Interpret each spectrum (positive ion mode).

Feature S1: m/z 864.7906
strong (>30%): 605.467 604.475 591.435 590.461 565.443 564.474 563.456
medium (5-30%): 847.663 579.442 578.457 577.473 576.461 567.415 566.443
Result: Ion formula probably C54H104NO6+. What was isolated is the M+2 isotope of that ion. RT = 1667 s

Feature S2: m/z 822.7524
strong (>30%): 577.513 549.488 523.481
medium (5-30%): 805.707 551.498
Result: The ion is C51H100NO6+. This scan alone may not settle the call. RT = 1653 s

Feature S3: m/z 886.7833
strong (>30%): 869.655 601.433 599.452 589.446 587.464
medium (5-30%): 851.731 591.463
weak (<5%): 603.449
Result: Fragment formulas: 591.463 C36H63O6+, 589.446 C36H61O6+. Ion formula probably C56H104NO6+. Some main peaks are unassigned, so the spectrum may be mixed. RT = 1641 s

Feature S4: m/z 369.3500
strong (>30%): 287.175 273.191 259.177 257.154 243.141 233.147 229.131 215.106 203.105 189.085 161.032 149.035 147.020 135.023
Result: The ion is C27H45+. This scan alone may not settle the call. Some main peaks are unassigned, so the spectrum may be mixed. RT = 1649 s

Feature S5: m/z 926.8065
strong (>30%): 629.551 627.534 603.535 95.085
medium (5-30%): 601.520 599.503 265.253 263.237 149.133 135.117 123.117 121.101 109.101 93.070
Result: Ion formula probably C59H106NO6+. RT = 1661 s

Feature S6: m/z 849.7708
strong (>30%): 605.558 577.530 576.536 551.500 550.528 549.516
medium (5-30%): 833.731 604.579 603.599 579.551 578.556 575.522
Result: Ion formula probably C53H102NO6+. What was isolated is the M+1 isotope of that ion. RT = 1653 s

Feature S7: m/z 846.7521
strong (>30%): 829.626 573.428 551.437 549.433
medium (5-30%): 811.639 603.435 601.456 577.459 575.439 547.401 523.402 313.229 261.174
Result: The ion is C53H100NO6+. This scan alone may not settle the call. Some main peaks are unassigned, so the spectrum may be mixed. RT = 1641 s

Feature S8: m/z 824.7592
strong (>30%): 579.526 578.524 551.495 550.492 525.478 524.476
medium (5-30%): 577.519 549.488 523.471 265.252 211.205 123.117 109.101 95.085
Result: Ion formula probably C51H100NO6+. What was isolated is the M+2 isotope of that ion. RT = 1653 s

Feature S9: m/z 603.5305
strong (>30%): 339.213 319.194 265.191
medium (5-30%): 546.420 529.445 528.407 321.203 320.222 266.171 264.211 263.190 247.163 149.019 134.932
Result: The ion is C39H71O4+. This scan alone may not settle the call. Some main peaks are unassigned, so the spectrum may be mixed. RT = 1661 s

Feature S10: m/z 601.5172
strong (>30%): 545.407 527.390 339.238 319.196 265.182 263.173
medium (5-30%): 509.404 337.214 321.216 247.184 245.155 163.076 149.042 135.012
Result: Ion formula probably C39H69O4+. This scan alone may not settle the call. Some main peaks are unassigned, so the spectrum may be mixed. RT = 1657 s

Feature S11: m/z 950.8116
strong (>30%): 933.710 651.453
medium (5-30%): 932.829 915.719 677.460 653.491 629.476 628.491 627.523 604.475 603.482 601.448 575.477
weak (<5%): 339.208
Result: Ion formula probably C61H108NO6+. This scan alone may not settle the call. Some main peaks are unassigned, so the spectrum may be mixed. RT = 1645 s

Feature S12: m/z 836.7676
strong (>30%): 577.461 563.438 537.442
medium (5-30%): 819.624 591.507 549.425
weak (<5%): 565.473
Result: The ion is C52H102NO6+. This scan alone may not settle the call. Some main peaks are unassigned, so the spectrum may be mixed. RT = 1663 s

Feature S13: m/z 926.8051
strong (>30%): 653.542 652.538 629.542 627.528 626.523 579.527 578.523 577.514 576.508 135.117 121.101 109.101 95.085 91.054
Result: The ion is C59H106NO6+. Class: Glycerolipids. What was isolated is the M+2 isotope of that ion. RT = 1645 s

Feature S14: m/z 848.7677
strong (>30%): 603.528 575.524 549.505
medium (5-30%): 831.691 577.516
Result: The ion is C53H102NO6+. RT = 1651 s

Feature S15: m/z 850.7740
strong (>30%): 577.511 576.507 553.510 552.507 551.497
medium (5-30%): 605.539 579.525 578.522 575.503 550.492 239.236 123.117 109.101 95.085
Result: The ion is C53H102NO6+. What was isolated is the M+2 isotope of that ion. RT = 1663 s

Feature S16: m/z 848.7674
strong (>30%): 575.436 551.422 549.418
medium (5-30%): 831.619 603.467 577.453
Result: Ion formula probably C53H102NO6+. This scan alone may not settle the call. Some main peaks are unassigned, so the spectrum may be mixed. RT = 1661 s

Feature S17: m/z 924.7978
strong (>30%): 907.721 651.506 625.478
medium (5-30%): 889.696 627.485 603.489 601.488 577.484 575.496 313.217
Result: Ion formula probably C59H106NO6+. This scan alone may not settle the call. Some main peaks are unassigned, so the spectrum may be mixed. RT = 1645 s

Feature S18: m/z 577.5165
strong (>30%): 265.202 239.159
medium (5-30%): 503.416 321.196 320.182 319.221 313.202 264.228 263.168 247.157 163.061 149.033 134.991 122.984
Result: The ion is C37H69O4+. This scan alone may not settle the call. Some main peaks are unassigned, so the spectrum may be mixed. RT = 1657 s

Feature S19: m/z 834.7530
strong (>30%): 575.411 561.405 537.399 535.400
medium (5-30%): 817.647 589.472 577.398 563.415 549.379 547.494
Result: The ion is C52H100NO6+. This scan alone may not settle the call. Some main peaks are unassigned, so the spectrum may be mixed. RT = 1647 s

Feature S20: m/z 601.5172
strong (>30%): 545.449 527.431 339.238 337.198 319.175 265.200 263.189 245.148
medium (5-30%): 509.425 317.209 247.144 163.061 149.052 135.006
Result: Ion formula probably C39H69O4+. This scan alone may not settle the call. Some main peaks are unassigned, so the spectrum may be mixed. RT = 1667 s

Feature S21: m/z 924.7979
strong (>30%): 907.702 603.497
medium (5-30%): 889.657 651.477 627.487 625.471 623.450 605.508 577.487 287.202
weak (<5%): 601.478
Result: Ion formula probably C59H106NO6+. RT = 1655 s

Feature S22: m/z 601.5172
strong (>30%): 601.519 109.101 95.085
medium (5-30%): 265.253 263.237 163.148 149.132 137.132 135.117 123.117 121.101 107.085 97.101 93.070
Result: Ion formula probably C39H69O4+. RT = 1667 s

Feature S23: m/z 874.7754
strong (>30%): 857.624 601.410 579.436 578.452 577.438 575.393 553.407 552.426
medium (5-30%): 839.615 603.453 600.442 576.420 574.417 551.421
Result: Ion formula probably C55H102NO6+. What was isolated is the M+2 isotope of that ion. RT = 1647 s

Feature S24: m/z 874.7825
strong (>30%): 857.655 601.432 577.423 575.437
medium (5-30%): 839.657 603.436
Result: Ion formula probably C55H104NO6+. This scan alone may not settle the call. Some main peaks are unassigned, so the spectrum may be mixed. RT = 1657 s

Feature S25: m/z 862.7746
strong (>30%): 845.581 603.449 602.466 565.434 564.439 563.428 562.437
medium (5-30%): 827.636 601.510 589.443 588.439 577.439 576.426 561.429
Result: The ion is C54H102NO6+. What was isolated is the M+2 isotope of that ion. RT = 1643 s

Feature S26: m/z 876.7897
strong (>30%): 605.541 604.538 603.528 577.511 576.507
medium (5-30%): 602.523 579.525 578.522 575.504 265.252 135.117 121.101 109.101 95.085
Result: Ion formula probably C55H104NO6+. What was isolated is the M+2 isotope of that ion. RT = 1653 s

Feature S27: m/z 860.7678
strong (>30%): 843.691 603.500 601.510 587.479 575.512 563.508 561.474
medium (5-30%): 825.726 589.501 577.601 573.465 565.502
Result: The ion is C54H102NO6+. RT = 1649 s

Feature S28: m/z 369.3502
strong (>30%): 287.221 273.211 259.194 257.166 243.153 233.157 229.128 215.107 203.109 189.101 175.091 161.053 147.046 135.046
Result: The ion is C27H45+. This scan alone may not settle the call. Some main peaks are unassigned, so the spectrum may be mixed. RT = 1665 s

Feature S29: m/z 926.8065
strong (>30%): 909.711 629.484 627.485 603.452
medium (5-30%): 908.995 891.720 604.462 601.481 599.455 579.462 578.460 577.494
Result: The ion is C59H106NO6+. What was isolated is the M+2 isotope of that ion. RT = 1661 s

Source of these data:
Sample origin: Homo sapiens
Instrument: LTQ Velos ETD
Study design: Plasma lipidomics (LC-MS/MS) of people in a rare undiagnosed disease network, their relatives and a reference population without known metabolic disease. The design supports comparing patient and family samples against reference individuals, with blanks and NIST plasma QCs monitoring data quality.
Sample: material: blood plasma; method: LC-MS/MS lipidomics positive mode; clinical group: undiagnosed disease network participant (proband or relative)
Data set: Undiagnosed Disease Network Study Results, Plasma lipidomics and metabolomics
